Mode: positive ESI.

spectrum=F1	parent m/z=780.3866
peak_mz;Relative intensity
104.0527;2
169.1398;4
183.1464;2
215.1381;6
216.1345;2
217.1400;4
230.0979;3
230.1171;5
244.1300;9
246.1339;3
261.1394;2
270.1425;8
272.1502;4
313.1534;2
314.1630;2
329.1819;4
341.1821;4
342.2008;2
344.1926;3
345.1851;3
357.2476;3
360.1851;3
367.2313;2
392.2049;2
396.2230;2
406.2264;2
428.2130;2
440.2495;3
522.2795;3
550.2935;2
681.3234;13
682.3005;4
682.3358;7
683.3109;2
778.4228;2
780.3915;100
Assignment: C37H55N7NaO10+; most likely C37H55N7O10 as [M+Na]+. No structure assigned. Another ion of the same compound would help confirm this. Retention 220 s.
Assigned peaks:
- 183.1464 = C8H20N2NaO+
- 780.3915 = C37H55N7NaO10+ precursor

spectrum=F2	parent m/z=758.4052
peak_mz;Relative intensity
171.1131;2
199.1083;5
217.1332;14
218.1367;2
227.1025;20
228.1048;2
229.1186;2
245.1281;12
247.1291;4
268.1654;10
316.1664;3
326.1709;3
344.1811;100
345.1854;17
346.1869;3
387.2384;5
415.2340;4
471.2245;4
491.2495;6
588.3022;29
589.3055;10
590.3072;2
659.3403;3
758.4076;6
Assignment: C37H56N7O10+; most likely C37H55N7O10 as [M+H]+. No structure assigned. Likely class: Carboxylic acids and derivatives. Retention 220 s.
Assigned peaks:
- 199.1083 = C9H15N2O3+
- 217.1332 = C13H17N2O+
- 245.1281 = C14H17N2O2+
- 268.1654 = C13H22N3O3+
- 758.4076 = C37H56N7O10+ precursor
Structure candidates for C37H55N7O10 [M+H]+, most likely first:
- CC(NC(=O)C(N)C(C)C)C(=O)N1CCCC1C(=O)NC(Cc1ccccc1)C(=O)N1CCCC1C(=O)NC(CCC(=O)O)C(=O)NC(C(=O)O)C(C)C (in silico), p=0.22
- something else, p=0.78

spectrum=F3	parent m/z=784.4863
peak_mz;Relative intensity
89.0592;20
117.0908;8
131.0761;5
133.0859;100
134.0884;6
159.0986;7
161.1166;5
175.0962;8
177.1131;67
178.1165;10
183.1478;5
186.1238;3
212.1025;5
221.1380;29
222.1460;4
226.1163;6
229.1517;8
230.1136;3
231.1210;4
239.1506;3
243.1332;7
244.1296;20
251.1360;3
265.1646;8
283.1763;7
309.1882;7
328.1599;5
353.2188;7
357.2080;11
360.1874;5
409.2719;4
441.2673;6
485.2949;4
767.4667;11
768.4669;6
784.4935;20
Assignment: C34H74NO18+; most likely C34H70O18 as [M+NH4]+. No structure assigned. Likely class: Organooxygen compounds. Retention 213 s.
Assigned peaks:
- 89.0592 = C4H9O2+
- 117.0908 = C6H13O2+
- 133.0859 = C6H13O3+
- 161.1166 = C8H17O3+
- 175.0962 = C8H15O4+
- 177.1131 = C8H17O4+
- 221.1380 = C10H21O5+
- 265.1646 = C12H25O6+
- 283.1763 = C12H27O7+
- 328.1599 = C12H26NO9+
- 353.2188 = C16H33O8+
- 360.1874 = C13H30NO10+
- 767.4667 = C34H71O18+ (NH3 lost)
- 768.4669 = C33H70NO18+ (CH4 lost)
- 784.4935 = C34H74NO18+ precursor
Structure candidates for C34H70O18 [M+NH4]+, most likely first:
- HO-PEG17-OH, OCCOCCOCCOCCOCCOCCOCCOCCOCCOCCOCCOCCOCCOCCOCCOCCOCCO, p=0.30
- something else, p=0.70

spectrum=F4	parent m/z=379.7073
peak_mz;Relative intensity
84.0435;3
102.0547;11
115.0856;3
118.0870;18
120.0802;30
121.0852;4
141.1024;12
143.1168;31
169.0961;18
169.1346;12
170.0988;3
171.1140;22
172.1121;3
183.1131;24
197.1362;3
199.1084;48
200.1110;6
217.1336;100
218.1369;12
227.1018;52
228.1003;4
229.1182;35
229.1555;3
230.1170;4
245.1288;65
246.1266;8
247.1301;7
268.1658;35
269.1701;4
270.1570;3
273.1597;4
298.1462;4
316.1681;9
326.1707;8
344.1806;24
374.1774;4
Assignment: Low-mass fragments fit 118.0870 C5H12NO2+, 102.0547 C4H8NO2+. No formula scored well. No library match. Retention 220 s.

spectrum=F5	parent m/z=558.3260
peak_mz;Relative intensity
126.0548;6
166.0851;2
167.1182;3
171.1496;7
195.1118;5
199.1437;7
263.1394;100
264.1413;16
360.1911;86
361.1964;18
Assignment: [M+H]+ of C29H43N5O6; probably CC(C)C(N)C(=O)NC(C(=O)N1CCCC1C(=O)N1CCCC1C(=O)NC(Cc1ccccc1)C(=O)O)C(C)C or a near isomer. Likely class: Polypeptides. Retention 211 s.
Assigned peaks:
- 126.0548 = C6H8NO2+
- 171.1496 = C9H19N2O+
- 195.1118 = C10H15N2O2+
- 199.1437 = C10H19N2O2+
- 263.1394 = C14H19N2O3+
Structure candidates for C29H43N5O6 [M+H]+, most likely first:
- CC(C)C(N)C(=O)NC(C(=O)N1CCCC1C(=O)N1CCCC1C(=O)NC(Cc1ccccc1)C(=O)O)C(C)C, p=0.78
- something else, p=0.22

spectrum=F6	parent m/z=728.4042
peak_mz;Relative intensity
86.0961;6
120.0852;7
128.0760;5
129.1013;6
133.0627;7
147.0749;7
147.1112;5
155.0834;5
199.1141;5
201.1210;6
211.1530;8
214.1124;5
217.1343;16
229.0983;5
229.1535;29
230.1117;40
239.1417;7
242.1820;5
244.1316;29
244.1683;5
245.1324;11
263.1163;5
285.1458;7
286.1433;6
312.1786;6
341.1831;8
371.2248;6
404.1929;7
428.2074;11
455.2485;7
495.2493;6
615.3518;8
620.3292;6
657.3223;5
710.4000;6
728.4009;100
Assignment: Low-mass fragments fit 147.1112 C6H15N2O2+, 147.0749 C5H11N2O3+, 86.0961 C5H12N+. Possible markers: 86.0961 (leucine or isoleucine immonium). No formula scored well. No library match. Retention 217 s.

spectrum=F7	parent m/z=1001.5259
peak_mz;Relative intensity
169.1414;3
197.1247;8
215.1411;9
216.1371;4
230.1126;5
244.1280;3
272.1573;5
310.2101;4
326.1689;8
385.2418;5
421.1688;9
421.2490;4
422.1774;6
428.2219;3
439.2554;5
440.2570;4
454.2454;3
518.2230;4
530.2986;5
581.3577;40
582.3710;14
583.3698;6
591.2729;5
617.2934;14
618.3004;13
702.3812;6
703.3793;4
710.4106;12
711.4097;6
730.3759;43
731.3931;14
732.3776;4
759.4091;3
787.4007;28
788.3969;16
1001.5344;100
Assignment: C47H73N10O14+; most likely C47H72N10O14 as [M+H]+. No structure assigned. This scan alone may not settle the call. Retention 214 s.
Assigned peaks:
- 216.1371 = C14H18NO+
- 1001.5344 = C47H73N10O14+ precursor
Structure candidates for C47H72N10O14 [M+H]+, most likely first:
- CC(C)CC(NC(=O)C(NC(=O)C1CCCN1C(=O)C(CCC(=O)O)NC(=O)C(CCC(N)=O)NC(=O)C(N)Cc1ccc(O)cc1)C(C)C)C(=O)NCC(=O)N1CCCC1C(=O)NC(C(=O)O)C(C)C, p=0.31
- something else, p=0.69

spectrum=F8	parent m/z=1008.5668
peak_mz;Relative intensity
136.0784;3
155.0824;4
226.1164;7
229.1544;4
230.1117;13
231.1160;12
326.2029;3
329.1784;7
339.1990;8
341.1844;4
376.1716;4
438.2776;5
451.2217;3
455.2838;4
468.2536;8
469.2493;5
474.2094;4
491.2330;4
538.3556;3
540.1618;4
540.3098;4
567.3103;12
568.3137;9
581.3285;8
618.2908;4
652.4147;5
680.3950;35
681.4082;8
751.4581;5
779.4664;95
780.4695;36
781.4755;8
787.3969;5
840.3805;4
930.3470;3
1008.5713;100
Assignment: [M+H]+ of C46H77N11O14; a weak lead is CCC(C)C(NC(=O)C(CCC(=O)O)NC(=O)C(CC(C)C)NC(=O)C(CCC(N)=O)NC(=O)C1CCCN1C(=O)C(N)C(C)C)C(=O)NC(C(=O)N1CCCC1C(=O)NC(CC(N)=O)C(=O)O)C(C)C or something close to it. Retention 214 s.
Assigned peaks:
- 155.0824 = C7H11N2O2+
- 1008.5713 = C46H78N11O14+ precursor
Structure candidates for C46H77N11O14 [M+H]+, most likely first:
- CCC(C)C(NC(=O)C(CCC(=O)O)NC(=O)C(CC(C)C)NC(=O)C(CCC(N)=O)NC(=O)C1CCCN1C(=O)C(N)C(C)C)C(=O)NC(C(=O)N1CCCC1C(=O)NC(CC(N)=O)C(=O)O)C(C)C, p=0.59
- something else, p=0.41

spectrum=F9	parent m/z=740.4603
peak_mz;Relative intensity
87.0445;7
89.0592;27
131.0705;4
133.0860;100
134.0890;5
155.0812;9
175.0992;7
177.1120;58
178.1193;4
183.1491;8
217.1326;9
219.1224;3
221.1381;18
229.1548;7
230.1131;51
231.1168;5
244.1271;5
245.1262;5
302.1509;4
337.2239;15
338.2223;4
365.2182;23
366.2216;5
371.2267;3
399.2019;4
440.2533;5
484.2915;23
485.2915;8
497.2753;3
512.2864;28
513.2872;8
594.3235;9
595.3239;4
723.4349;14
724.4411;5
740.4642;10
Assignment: [M+NH4]+ of C32H66O17; best candidate, uncertain: HO-PEG16-OH, OCCOCCOCCOCCOCCOCCOCCOCCOCCOCCOCCOCCOCCOCCOCCOCCO. Retention 210 s.
Assigned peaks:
- 87.0445 = C4H7O2+
- 89.0592 = C4H9O2+
- 133.0860 = C6H13O3+
- 177.1120 = C8H17O4+
- 221.1381 = C10H21O5+
- 337.2239 = C16H33O7+
- 365.2182 = C17H33O8+
- 399.2019 = C20H31O8+
- 723.4349 = C32H67O17+ (NH3 lost)
- 740.4642 = C32H70NO17+ precursor
Structure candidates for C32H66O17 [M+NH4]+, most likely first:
- HO-PEG16-OH, OCCOCCOCCOCCOCCOCCOCCOCCOCCOCCOCCOCCOCCOCCOCCOCCO, p=0.64
- something else, p=0.36

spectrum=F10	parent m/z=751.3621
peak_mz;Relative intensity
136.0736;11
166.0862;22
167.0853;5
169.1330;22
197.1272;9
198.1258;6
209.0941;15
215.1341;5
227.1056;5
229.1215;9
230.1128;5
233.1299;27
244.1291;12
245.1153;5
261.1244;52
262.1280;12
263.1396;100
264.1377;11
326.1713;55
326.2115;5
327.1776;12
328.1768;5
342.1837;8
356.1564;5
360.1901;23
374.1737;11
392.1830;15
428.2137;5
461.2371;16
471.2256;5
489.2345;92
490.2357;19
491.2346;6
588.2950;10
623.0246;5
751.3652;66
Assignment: [M+H]+ of C38H50N6O10; probably CC(C)C(NC(=O)C1CCCN1C(=O)C(N)Cc1ccc(O)cc1)C(=O)NC(CCC(=O)O)C(=O)N1CCCC1C(=O)NC(Cc1ccccc1)C(=O)O or a near isomer. Likely class: Carboxylic acids and derivatives. Retention 217 s.
Assigned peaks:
- 166.0862 = C9H12NO2+
- 167.0853 = C13H11+
- 169.1330 = C9H17N2O+
- 197.1272 = C10H17N2O2+
- 230.1128 = C9H16N3O4+
- 244.1291 = C10H18N3O4+
- 263.1396 = C14H19N2O3+
- 264.1377 = C18H18NO+
- 326.2115 = C21H28NO2+
- 751.3652 = C38H51N6O10+ precursor
Structure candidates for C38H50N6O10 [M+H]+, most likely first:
- CC(C)C(NC(=O)C1CCCN1C(=O)C(N)Cc1ccc(O)cc1)C(=O)NC(CCC(=O)O)C(=O)N1CCCC1C(=O)NC(Cc1ccccc1)C(=O)O, p=0.76
- something else, p=0.24

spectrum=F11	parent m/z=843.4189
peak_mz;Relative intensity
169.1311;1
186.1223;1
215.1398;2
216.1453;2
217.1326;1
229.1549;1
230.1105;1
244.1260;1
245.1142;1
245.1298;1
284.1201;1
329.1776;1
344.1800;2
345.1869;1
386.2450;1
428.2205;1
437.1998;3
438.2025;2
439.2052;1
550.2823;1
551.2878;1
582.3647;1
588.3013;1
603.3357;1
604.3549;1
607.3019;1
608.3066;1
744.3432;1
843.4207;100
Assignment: C38H60N8NaO12+; most likely C38H60N8O12 as [M+Na]+. No structure assigned. Another ion of the same compound would help confirm this. Retention 221 s.
Assigned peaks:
- 169.1311 = C7H18N2NaO+
- 843.4207 = C38H60N8NaO12+ precursor

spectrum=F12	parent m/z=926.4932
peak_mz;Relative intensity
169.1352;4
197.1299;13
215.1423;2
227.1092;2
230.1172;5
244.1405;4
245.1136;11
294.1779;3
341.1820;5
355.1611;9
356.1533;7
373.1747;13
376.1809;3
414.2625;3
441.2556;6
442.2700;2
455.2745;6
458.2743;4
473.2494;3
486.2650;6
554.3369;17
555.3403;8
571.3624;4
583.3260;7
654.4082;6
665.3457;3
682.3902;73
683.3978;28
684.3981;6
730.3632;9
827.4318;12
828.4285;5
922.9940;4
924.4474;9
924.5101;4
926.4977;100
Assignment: C45H68N9O12+; most likely C45H67N9O12 as [M+H]+. No structure assigned. This scan alone may not settle the call. Retention 218 s.
Assigned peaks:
- 169.1352 = C9H17N2O+
- 197.1299 = C10H17N2O2+
- 244.1405 = C9H18N5O3+
- 827.4318 = C40H59N8O11+ (C5H9NO lost)
- 926.4977 = C45H68N9O12+ precursor

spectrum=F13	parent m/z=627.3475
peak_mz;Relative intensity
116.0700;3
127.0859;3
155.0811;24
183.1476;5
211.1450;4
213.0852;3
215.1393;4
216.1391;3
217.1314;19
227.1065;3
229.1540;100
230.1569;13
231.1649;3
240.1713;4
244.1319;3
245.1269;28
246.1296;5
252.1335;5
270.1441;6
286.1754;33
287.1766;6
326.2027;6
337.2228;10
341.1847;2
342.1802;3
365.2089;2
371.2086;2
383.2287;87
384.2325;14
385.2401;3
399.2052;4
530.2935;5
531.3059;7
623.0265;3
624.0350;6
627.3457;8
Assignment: [M+H]+ of C32H46N6O7; a weak lead is Isoleucine, L-prolyl-phenylalanyl-prolylglycyl-prolyl-, CCC(C)C(NC(=O)C1CCCN1C(=O)CNC(=O)C1CCCN1C(=O)C(Cc1ccccc1)NC(=O)C1CCCN1)C(=O)O or something close to it. Likely class: Polypeptides. Retention 217 s.
Assigned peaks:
- 155.0811 = C7H11N2O2+
- 229.1540 = C11H21N2O3+
- 252.1335 = C12H18N3O3+
- 270.1441 = C12H20N3O4+
- 326.2027 = C11H28N5O6+
- 399.2052 = C21H27N4O4+
- 530.2935 = C27H40N5O6+ (C5H7NO lost)
- 627.3457 = C32H47N6O7+ precursor
Structure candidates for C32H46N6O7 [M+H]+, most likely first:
- Isoleucine, L-prolyl-phenylalanyl-prolylglycyl-prolyl-, CCC(C)C(NC(=O)C1CCCN1C(=O)CNC(=O)C1CCCN1C(=O)C(Cc1ccccc1)NC(=O)C1CCCN1)C(=O)O, p=0.70
- CC(C)CC(NC(=O)C1CCCN1C(=O)CNC(=O)C1CCCN1C(=O)C(Cc1ccccc1)NC(=O)C1CCCN1)C(=O)O (in silico), p=0.03
- something else, p=0.27

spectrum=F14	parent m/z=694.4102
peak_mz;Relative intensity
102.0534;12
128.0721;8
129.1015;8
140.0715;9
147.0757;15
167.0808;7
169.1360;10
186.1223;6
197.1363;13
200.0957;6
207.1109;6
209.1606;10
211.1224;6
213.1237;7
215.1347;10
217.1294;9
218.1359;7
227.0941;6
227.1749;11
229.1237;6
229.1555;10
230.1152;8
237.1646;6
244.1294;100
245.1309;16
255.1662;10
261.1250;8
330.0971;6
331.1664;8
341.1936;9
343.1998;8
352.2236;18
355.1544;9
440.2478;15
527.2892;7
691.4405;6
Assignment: C33H56N7O9+; most likely C33H55N7O9 as [M+H]+. No structure assigned. This scan alone may not settle the call. Retention 215 s.
Assigned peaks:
- 128.0721 = C6H10NO2+
- 129.1015 = C6H13N2O+
- 140.0715 = C7H10NO2+
- 147.0757 = C5H11N2O3+
- 167.0808 = C8H11N2O2+
- 209.1606 = C7H21N4O3+
- 211.1224 = C14H15N2+
- 213.1237 = C10H17N2O3+
- 217.1294 = C8H17N4O3+
- 227.0941 = C12H11N4O+
- 227.1749 = C12H23N2O2+
- 229.1555 = C11H21N2O3+
- 255.1662 = C8H23N4O5+

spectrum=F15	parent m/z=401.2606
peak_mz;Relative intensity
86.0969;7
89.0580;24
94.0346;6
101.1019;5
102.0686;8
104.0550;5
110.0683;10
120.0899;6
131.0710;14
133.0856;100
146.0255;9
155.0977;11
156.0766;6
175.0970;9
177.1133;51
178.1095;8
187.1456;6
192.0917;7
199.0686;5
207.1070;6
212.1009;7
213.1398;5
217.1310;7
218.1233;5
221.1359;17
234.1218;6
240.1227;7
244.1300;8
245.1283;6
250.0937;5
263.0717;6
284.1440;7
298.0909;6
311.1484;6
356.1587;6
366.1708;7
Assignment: Low-mass fragments fit 89.0580 C4H9O2+, 86.0969 C5H12N+. Possible markers: 89.0580 (polyethylene glycol unit). No formula scored well. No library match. Retention 214 s.

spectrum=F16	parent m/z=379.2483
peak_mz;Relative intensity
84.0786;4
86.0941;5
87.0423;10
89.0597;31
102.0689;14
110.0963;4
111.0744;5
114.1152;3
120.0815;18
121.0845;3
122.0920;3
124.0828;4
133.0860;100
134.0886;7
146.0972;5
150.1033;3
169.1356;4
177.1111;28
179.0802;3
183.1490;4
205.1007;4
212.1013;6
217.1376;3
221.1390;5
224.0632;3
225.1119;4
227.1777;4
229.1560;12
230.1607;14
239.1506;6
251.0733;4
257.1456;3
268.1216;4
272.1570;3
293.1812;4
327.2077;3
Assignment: Low-mass fragments fit 89.0597 C4H9O2+, 87.0423 C4H7O2+. Possible markers: 89.0597 (polyethylene glycol unit). No formula scored well. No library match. Retention 210 s.

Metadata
Acquired on: maXis
Time: 24 h
Setting: bioreactor
Dataset: Bile Acid Bioreactor Samples
Keywords: Bile Acids
